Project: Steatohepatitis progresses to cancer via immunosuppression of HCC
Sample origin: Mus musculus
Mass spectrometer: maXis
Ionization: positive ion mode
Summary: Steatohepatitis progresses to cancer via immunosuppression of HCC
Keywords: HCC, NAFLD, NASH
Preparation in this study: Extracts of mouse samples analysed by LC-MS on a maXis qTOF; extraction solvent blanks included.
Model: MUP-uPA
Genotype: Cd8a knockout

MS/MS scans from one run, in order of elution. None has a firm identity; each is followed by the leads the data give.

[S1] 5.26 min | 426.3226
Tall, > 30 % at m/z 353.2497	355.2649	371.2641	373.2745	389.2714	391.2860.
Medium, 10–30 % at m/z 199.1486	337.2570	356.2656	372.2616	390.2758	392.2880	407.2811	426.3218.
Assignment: Likely cholic acid, CC(CCC(=O)O)C1CCC2C3C(O)CC4CC(O)CCC4(C)C3CC(O)C12C or a close isomer (C24H40O5, [M+NH4]+). Confidence 0.78.
Ranked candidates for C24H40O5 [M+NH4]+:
cholic acid, CC(CCC(=O)O)C1CCC2C3C(O)CC4CC(O)CCC4(C)C3CC(O)C12C 23%
Muricholic acid, CC(CCC(=O)O)C1CCC2C3C(O)C(O)C4CC(O)CCC4(C)C3CCC12C 11%
1,3,12-Trihydroxycholan-24-oic acid, CC(CCC(=O)O)C1CCC2C3CCC4CC(O)CC(O)C4(C)C3CC(O)C12C 3%
6a,12a-Dihydroxylithocholic acid, CC(CCC(=O)O)C1CCC2C3CC(O)C4CC(O)CCC4(C)C3CC(O)C12C 3%
something else 60%
Annotated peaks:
199.1486 C15H19+
337.2570 C24H33O+ (H11NO4 lost)
355.2649 C24H35O2+ (H9NO3 lost)
373.2745 C24H37O3+ (2 H2O + NH3 lost)
391.2860 C24H39O4+ (H2O + NH3 lost)
426.3218 C24H44NO5+ precursor

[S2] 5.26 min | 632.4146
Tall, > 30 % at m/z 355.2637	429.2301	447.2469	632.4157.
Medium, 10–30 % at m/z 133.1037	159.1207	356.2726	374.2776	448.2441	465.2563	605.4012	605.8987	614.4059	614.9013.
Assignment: Precursor loses H2O to 614.4059, HCN to 605.4012. Ranked ion formulas (unconfirmed): C31H58N3O10+ (81% of fragment height). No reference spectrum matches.

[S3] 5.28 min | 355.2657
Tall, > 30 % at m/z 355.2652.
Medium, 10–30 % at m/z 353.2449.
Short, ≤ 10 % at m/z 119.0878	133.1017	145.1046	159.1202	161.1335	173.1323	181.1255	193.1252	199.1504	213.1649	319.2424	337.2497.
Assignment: Composition C24H35O2+; not identified further. May be an in-source fragment. Confidence 0.98.
Annotated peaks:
119.0878 C9H11+
133.1017 C10H13+
161.1335 C12H17+
173.1323 C13H17+
181.1255 C11H17O2+
193.1252 C12H17O2+
199.1504 C15H19+
213.1649 C16H21+
319.2424 C24H31+ (2 H2O lost)
355.2652 C24H35O2+ precursor

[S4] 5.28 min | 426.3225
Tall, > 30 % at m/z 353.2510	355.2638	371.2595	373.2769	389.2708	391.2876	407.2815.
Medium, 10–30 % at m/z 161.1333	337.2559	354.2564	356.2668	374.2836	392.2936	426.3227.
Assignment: Likely formula C24H40O5 ([M+NH4]+, ion C24H44NO5+). Confidence 0.96.
Ranked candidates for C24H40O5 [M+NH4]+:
Muricholic acid, CC(CCC(=O)O)C1CCC2C3C(O)C(O)C4CC(O)CCC4(C)C3CCC12C 13%
3alpha,11beta,12beta-Trihydroxy-5beta-cholan-24-oic Acid, CC(CCC(=O)O)C1CCC2C3CCC4CC(O)CCC4(C)C3C(O)C(O)C12C 5%
3a,4b,12a-Trihydroxy-5b-cholanoic acid, CC(CCC(=O)O)C1CCC2C3CCC4C(O)C(O)CCC4(C)C3CC(O)C12C 4%
avicholic acid, CC(CCC(=O)O)C1C(O)CC2C3C(O)CC4CC(O)CCC4(C)C3CCC21C 4%
1beta,3alpha,7alpha-Trihydroxy-5beta-cholan-24-oic Acid, CC(CCC(=O)O)C1CCC2C3C(O)CC4CC(O)CC(O)C4(C)C3CCC12C 4%
something else 70%
Annotated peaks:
161.1333 C12H17+
337.2559 C24H33O+ (H11NO4 lost)
355.2638 C24H35O2+ (H9NO3 lost)
373.2769 C24H37O3+ (2 H2O + NH3 lost)
391.2876 C24H39O4+ (H2O + NH3 lost)
426.3227 C24H44NO5+ precursor

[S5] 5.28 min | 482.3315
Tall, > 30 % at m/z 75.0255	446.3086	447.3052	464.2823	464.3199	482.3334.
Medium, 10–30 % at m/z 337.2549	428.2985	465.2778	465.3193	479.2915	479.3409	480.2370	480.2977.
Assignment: Tentatively CSCCNC(=O)CCC(C)C1CCC2C3C(O)CC4CC(O)CCC4(C)C3CC(O)C12C or a related isomer (C27H47NO4S, [M+H]+). Likely class: Steroids and steroid derivatives. This scan alone may not settle the call. Confidence 0.52.
Ranked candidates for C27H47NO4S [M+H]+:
CSCCNC(=O)CCC(C)C1CCC2C3C(O)CC4CC(O)CCC4(C)C3CC(O)C12C 37%
CSCCNC(=O)CCC(C)C1CCC2C3C(O)C(O)C4CC(O)CCC4(C)C3CCC12C 11%
something else 52%
Annotated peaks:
75.0255 C3H7S+
446.3086 C27H44NO2S+ (2 H2O lost)
464.3199 C27H46NO3S+ (H2O lost)
482.3334 C27H48NO4S+ precursor

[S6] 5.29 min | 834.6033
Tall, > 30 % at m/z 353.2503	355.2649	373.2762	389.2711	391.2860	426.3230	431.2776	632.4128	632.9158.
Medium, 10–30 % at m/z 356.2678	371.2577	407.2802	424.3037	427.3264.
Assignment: Best ion formula, uncertain: C48H84NO10+. Likely class: Steroids and steroid derivatives. Confidence 0.88.
Annotated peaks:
353.2503 C24H33O2+
355.2649 C24H35O2+
371.2577 C24H35O3+
373.2762 C24H37O3+
389.2711 C24H37O4+
391.2860 C24H39O4+
424.3037 C31H38N+

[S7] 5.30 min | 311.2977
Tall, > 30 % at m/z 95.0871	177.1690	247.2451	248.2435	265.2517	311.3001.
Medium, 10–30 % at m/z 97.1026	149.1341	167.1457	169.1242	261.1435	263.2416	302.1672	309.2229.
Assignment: Best ion formula, uncertain: C20H39O2+. This scan alone may not settle the call.

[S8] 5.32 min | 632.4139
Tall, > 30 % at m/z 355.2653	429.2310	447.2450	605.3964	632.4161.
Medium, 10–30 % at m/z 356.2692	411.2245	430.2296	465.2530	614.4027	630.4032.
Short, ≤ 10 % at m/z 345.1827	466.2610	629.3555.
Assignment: Precursor loses H2O to 614.4027. Ranked ion formulas (unconfirmed): C31H58N3O10+ (88% of fragment height). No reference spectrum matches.

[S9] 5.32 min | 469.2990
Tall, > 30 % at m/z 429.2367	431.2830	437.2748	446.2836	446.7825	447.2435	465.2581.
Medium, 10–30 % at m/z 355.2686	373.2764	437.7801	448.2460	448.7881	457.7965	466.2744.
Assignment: Precursor loses CH4O to 437.2748. Formula: undetermined. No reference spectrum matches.

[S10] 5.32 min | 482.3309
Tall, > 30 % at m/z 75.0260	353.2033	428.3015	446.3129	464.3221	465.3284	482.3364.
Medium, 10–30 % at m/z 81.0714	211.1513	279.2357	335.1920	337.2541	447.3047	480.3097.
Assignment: Tentatively CSCCNC(=O)CCC(C)C1CCC2C3C(O)CC4CC(O)CCC4(C)C3CC(O)C12C or a related isomer (C27H47NO4S, [M+H]+). Likely class: Steroids and steroid derivatives. This scan alone may not settle the call. Confidence 0.52.
Ranked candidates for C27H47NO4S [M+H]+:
CSCCNC(=O)CCC(C)C1CCC2C3C(O)CC4CC(O)CCC4(C)C3CC(O)C12C 37%
CSCCNC(=O)CCC(C)C1CCC2C3C(O)C(O)C4CC(O)CCC4(C)C3CCC12C 11%
something else 52%
Annotated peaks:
75.0260 C3H7S+
81.0714 C6H9+
279.2357 C18H31O2+
337.2541 C24H33O+
428.3015 C27H42NOS+ (3 H2O lost)
446.3129 C27H44NO2S+ (2 H2O lost)
464.3221 C27H46NO3S+ (H2O lost)
482.3364 C27H48NO4S+ precursor

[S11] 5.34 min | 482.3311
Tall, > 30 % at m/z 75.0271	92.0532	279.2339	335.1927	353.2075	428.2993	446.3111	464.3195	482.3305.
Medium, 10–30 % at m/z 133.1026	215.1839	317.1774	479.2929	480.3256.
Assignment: Tentatively CSCCNC(=O)CCC(C)C1CCC2C3C(O)CC4CC(O)CCC4(C)C3CC(O)C12C or a related isomer (C27H47NO4S, [M+H]+). Likely class: Steroids and steroid derivatives. This scan alone may not settle the call. Confidence 0.52.
Ranked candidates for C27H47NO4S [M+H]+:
CSCCNC(=O)CCC(C)C1CCC2C3C(O)CC4CC(O)CCC4(C)C3CC(O)C12C 37%
CSCCNC(=O)CCC(C)C1CCC2C3C(O)C(O)C4CC(O)CCC4(C)C3CCC12C 11%
something else 52%
Annotated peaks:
75.0271 C3H7S+
92.0532 C3H10NS+
133.1026 C10H13+
215.1839 C13H27S+
279.2339 C18H31O2+
317.1774 C16H29O4S+
428.2993 C27H42NOS+ (3 H2O lost)
446.3111 C27H44NO2S+ (2 H2O lost)
464.3195 C27H46NO3S+ (H2O lost)
482.3305 C27H48NO4S+ precursor

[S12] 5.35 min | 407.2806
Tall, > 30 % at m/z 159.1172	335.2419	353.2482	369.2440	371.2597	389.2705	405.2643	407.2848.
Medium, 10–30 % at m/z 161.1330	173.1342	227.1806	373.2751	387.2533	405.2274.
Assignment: Likely formula C24H38O5 ([M+H]+, ion C24H39O5+). Confidence 0.86.
Ranked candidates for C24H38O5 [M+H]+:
CC(CCC(=O)O)C1CCC2C3C(O)C(=O)C4CC(O)CCC4(C)C3CCC12C 7%
2beta,3beta-Dihydroxy-6-oxo-5alpha-cholan-24-oic Acid, CC(CCC(=O)O)C1CCC2C3CC(=O)C4CC(O)C(O)CC4(C)C3CCC12C 5%
something else 88%
Annotated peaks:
159.1172 C12H15+
161.1330 C12H17+
173.1342 C13H17+
227.1806 C17H23+
335.2419 C24H31O+ (H8O4 lost)
353.2482 C24H33O2+ (3 H2O lost)
371.2597 C24H35O3+ (2 H2O lost)
389.2705 C24H37O4+ (H2O lost)
407.2848 C24H39O5+ precursor

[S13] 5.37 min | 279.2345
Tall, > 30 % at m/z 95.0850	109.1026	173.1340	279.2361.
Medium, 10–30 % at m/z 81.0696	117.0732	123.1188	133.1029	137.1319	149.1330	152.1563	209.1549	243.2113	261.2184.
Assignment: Composition C18H31O2+; not identified further.

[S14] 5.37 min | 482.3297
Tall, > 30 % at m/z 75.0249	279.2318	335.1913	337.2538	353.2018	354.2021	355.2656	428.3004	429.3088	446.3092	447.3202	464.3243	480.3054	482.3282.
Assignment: Tentatively CSCCNC(=O)CCC(C)C1CCC2C3C(O)CC4CC(O)CCC4(C)C3CC(O)C12C or a related isomer (C27H47NO4S, [M+H]+). This scan alone may not settle the call. Confidence 0.52.
Ranked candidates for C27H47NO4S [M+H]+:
CSCCNC(=O)CCC(C)C1CCC2C3C(O)CC4CC(O)CCC4(C)C3CC(O)C12C 37%
CSCCNC(=O)CCC(C)C1CCC2C3C(O)C(O)C4CC(O)CCC4(C)C3CCC12C 11%
something else 52%
Annotated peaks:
279.2318 C18H31O2+
337.2538 C24H33O+
428.3004 C27H42NOS+ (3 H2O lost)
429.3088 C24H45O4S+ (C3H3N lost)
446.3092 C27H44NO2S+ (2 H2O lost)
464.3243 C27H46NO3S+ (H2O lost)
482.3282 C27H48NO4S+ precursor

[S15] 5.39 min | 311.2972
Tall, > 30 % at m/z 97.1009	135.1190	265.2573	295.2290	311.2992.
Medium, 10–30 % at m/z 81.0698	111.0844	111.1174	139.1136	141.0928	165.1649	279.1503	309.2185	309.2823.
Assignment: Best ion formula, uncertain: C20H39O2+.

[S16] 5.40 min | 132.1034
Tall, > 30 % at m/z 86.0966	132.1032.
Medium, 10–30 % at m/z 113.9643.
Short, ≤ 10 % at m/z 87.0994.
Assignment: Tentatively Leucine, CC(C)CC(N)C(=O)O or a related isomer (C6H13NO2, [M+H]+). Confidence 0.61.
Ranked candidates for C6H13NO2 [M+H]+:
Leucine, CC(C)CC(N)C(=O)O 61%
Isoleucine, CCC(C)C(N)C(=O)O 7%
something else 32%
Annotated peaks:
86.0966 C5H12N+ (CH2O2 lost)
132.1032 C6H14NO2+ precursor

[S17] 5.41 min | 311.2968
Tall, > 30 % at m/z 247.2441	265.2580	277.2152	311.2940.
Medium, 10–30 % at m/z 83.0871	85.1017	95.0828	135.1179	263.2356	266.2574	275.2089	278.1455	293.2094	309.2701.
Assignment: Likely formula C20H38O2 ([M+H]+, ion C20H39O2+).

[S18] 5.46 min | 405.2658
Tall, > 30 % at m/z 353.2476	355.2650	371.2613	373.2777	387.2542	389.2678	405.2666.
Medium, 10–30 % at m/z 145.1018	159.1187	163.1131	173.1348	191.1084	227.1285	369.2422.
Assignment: Composition C24H37O5+; not identified further.

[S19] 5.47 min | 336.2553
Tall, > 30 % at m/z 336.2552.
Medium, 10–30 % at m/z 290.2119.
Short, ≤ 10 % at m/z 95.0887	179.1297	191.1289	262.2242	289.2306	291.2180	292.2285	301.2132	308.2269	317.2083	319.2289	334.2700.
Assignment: Composition C20H34NO3+; not identified further.

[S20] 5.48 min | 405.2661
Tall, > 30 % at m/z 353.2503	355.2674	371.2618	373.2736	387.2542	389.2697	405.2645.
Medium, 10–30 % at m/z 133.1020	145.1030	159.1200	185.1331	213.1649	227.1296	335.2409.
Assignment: Composition C24H37O5+; not identified further.

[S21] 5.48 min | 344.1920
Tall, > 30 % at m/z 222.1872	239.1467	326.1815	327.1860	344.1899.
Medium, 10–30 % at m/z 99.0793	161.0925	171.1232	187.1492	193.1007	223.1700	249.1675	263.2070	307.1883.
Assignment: Best ion formula, uncertain: C17H30NO4S+. This scan alone may not settle the call. Confidence 0.86.
Annotated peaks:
171.1232 C10H19S+
187.1492 C14H19+
193.1007 C15H13+
222.1872 C14H24NO+
223.1700 C14H23O2+
249.1675 C16H25S+ (CH5NO4 lost)
326.1815 C17H28NO3S+ (H2O lost)
344.1899 C17H30NO4S+ precursor

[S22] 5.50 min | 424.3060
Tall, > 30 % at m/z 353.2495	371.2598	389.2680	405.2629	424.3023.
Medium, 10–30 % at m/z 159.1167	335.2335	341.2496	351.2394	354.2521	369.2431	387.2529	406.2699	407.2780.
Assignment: Likely formula C24H38O5 ([M+NH4]+, ion C24H42NO5+). Confidence 0.89.
Ranked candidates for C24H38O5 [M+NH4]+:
3beta,7alpha,12alpha-Trihydroxychol-5-en-24-oic Acid, CC(CCC(=O)O)C1CCC2C3C(O)C=C4CC(O)CCC4(C)C3CC(O)C12C 12%
something else 88%
Annotated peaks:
159.1167 C12H15+
341.2496 C23H33O2+ (CH9NO3 lost)
353.2495 C24H33O2+ (H9NO3 lost)
371.2598 C24H35O3+ (2 H2O + NH3 lost)
389.2680 C24H37O4+ (H2O + NH3 lost)
407.2780 C24H39O5+ (NH3 lost)

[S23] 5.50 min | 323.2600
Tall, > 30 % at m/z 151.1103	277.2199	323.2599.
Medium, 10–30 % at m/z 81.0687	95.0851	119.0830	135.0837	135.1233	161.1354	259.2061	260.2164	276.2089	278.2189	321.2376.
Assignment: Best ion formula, uncertain: C20H35O3+.

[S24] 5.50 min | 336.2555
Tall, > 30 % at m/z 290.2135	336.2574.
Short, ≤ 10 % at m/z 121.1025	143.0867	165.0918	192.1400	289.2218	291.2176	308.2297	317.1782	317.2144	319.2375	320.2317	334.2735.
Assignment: Best ion formula, uncertain: C20H34NO3+. This scan alone may not settle the call. Confidence 0.80.
Annotated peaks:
121.1025 C9H13+
143.0867 C11H11+
165.0918 C10H13O2+
192.1400 C12H18NO+
289.2218 C19H29O2+ (CH5NO lost)
290.2135 C18H28NO2+ (C2H6O lost)
336.2574 C20H34NO3+ precursor

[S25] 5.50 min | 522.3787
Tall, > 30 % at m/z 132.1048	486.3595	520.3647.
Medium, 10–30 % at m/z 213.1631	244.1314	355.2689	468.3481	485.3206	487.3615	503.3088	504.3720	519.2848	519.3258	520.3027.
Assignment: Best ion formula, uncertain: C30H52NO6+. Confidence 0.87.
Ranked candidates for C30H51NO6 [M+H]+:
COC(=O)C(NC(=O)CCC(C)C1CCC2C3C(O)CC4CC(O)CCC4(C)C3CC(O)C12C)C(C)C 4%
CC(CCC(=O)NCCCCCC(=O)O)C1CCC2C3C(O)CC4CC(O)CCC4(C)C3CC(O)C12C 3%
CC(C)CC(NC(=O)CCC(C)C1CCC2C3C(O)C(O)C4CC(O)CCC4(C)C3CCC12C)C(=O)O (in silico) 3%
something else 90%
Annotated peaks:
132.1048 C6H14NO2+
213.1631 C16H21+
468.3481 C30H46NO3+ (3 H2O lost)
486.3595 C30H48NO4+ (2 H2O lost)
504.3720 C30H50NO5+ (H2O lost)

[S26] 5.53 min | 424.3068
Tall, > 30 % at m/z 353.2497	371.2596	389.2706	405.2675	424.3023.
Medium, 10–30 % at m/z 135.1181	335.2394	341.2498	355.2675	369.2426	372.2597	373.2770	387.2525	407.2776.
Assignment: Precursor loses H2O + NH3 to 389.2706. Ranked ion formulas (unconfirmed): C24H42NO5+ (75% of fragment height). The first would be C24H38O5 as [M+NH4]+. Under C24H42NO5+: assigned ions: 407.2776 C24H39O5+, 389.2706 C24H37O4+, 372.2597 C23H34NO3+, 371.2596 C24H35O3+, 353.2497 C24H33O2+, 341.2498 C23H33O2+, 335.2394 C24H31O+, 135.1181 C10H15+. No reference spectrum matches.

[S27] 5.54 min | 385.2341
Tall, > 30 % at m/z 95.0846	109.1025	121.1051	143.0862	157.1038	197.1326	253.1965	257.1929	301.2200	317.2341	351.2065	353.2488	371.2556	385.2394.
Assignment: Best ion formula, uncertain: C24H33O4+. This scan alone may not settle the call. Confidence 0.79.
Ranked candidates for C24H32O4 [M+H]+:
Resibufogenin, CC12CCC(O)CC1CCC1C2CCC2(C)C(c3ccc(=O)oc3)CC3OC312 14%
CC12CCC(=O)CC1(O)C1CC1C1C2CCC2(C)C1C1CC1C21CCC(=O)O1 3%
something else 83%
Annotated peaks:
95.0846 C7H11+
109.1025 C8H13+
143.0862 C11H11+
157.1038 C12H13+
197.1326 C15H17+
253.1965 C19H25+
257.1929 C18H25O+
301.2200 C20H29O2+ (C4H4O2 lost)
385.2394 C24H33O4+ precursor

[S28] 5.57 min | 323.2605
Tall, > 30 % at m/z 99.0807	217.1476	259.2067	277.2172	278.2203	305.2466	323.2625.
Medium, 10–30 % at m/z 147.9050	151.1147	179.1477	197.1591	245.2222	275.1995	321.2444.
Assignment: Best ion formula, uncertain: C20H35O3+. Much of the strong signal is not assigned to this ion.

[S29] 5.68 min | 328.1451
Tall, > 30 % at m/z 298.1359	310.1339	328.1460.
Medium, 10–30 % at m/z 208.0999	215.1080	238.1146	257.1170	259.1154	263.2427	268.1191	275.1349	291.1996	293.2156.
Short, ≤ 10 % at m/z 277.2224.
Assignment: Precursor loses H2O to 310.1339, CH2O to 298.1359. Formula: undetermined. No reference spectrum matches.
